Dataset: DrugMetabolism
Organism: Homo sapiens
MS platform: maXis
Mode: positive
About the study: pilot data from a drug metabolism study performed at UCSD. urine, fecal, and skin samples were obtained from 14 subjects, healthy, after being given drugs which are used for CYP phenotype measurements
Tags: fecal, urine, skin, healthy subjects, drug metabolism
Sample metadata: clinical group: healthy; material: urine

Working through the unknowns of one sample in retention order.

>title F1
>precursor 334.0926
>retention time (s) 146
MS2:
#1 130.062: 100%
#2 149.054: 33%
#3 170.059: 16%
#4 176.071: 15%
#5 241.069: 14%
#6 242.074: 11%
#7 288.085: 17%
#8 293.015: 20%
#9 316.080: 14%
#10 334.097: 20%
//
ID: Best ion formula, uncertain: C16H16NO7+. Estimated probability 0.58.
Annotated peaks: 170.059: C11H8NO+; 176.071: C10H10NO2+; 241.069: C11H13O6+ (C5H3NO lost); 288.085: C15H14NO5+ (CH2O2 lost); 316.080: C16H14NO6+ (H2O lost)

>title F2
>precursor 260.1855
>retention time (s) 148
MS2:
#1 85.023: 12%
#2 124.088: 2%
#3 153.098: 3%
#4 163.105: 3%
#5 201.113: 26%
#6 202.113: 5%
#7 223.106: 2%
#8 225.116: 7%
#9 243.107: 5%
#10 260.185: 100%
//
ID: Best ion formula, uncertain: C13H26NO4+. This scan alone may not settle the call.

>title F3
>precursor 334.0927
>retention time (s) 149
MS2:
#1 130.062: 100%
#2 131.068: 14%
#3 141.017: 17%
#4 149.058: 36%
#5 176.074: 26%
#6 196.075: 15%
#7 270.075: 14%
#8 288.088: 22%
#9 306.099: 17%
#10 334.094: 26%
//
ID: Best ion formula, uncertain: C16H16NO7+. Estimated probability 0.57.
Annotated peaks: 141.017: C6H5O4+; 149.058: C9H9O2+; 196.075: C13H10NO+; 270.075: C15H12NO4+ (CH2O2 + H2O lost); 288.088: C15H14NO5+ (CH2O2 lost); 334.094: C16H16NO7+ precursor

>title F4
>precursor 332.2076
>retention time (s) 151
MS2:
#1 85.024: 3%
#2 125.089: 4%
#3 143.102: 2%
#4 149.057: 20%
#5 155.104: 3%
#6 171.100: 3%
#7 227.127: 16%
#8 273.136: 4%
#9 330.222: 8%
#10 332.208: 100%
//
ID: Best ion formula, uncertain: C16H30NO6+. This scan alone may not settle the call.

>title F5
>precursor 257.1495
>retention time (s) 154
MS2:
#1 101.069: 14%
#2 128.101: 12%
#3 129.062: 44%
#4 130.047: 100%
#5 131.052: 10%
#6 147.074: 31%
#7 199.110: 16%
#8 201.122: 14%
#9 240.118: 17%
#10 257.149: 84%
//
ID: The ion is C12H21N2O4+. Some main peaks are unassigned, so the spectrum may be mixed.

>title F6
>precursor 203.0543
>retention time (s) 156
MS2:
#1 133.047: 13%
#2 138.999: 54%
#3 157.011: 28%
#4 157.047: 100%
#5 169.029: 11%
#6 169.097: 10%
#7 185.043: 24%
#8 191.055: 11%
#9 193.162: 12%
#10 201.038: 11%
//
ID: Best ion formula, uncertain: C8H11O6+. Estimated probability 0.79.
Annotated peaks: 133.047: C5H9O4+ (C3H2O2 lost); 157.011: C6H5O5+ (C2H6O lost); 157.047: C7H9O4+ (CH2O2 lost); 185.043: C8H9O5+ (H2O lost)

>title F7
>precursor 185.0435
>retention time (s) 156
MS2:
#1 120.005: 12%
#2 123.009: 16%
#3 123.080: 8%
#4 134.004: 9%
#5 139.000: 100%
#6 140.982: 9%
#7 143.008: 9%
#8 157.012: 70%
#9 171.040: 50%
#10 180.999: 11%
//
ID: Best ion formula, uncertain: C8H9O5+. Another ion of the same compound would help confirm this. Some main peaks are unassigned, so the spectrum may be mixed.

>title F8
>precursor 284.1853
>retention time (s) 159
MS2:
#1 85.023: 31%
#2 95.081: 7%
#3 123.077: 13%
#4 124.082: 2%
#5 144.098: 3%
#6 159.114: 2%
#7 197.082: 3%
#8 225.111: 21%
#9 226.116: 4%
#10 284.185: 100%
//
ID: The ion is C15H26NO4+.

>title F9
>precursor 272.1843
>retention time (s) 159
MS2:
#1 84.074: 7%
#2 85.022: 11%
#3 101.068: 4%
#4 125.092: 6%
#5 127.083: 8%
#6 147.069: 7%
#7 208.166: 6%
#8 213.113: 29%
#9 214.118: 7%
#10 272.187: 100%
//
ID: The ion is C14H26NO4+. This scan alone may not settle the call.

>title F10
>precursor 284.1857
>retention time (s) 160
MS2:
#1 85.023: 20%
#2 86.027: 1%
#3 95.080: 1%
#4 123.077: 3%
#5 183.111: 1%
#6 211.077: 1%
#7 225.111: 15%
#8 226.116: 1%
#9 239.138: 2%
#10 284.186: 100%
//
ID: The ion is C15H26NO4+.

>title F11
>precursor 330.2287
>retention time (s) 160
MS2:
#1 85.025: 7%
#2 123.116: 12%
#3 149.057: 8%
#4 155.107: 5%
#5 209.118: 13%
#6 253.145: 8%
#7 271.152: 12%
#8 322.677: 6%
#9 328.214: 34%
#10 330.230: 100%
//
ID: Best ion formula, uncertain: C17H32NO5+. This scan alone may not settle the call.

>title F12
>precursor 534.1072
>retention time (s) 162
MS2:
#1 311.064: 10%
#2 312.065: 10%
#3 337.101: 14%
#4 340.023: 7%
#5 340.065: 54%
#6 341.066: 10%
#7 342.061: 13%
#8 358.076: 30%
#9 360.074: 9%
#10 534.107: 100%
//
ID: Best ion formula, uncertain: C24H22ClFN3O8+. Estimated probability 0.64.
Annotated peaks: 358.076: C18H14ClFN3O2+; 534.107: C24H22ClFN3O8+ precursor

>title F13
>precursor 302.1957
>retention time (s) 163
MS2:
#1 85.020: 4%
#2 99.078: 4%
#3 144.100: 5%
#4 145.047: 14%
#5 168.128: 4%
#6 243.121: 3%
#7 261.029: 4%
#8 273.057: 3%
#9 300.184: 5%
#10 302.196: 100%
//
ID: Best ion formula, uncertain: C15H28NO5+. This scan alone may not settle the call.

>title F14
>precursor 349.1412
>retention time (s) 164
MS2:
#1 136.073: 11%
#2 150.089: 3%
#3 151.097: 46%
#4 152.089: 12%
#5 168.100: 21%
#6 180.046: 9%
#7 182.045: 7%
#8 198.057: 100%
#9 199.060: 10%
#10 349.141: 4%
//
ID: Best ion formula, uncertain: C20H22NaO4+. Another ion of the same compound would help confirm this. Some main peaks are unassigned, so the spectrum may be mixed.

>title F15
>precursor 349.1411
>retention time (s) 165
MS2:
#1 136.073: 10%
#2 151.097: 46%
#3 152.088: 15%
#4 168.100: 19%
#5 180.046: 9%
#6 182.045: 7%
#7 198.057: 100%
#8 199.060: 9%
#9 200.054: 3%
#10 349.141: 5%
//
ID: Best ion formula, uncertain: C20H22NaO4+. Another ion of the same compound would help confirm this. Some main peaks are unassigned, so the spectrum may be mixed.
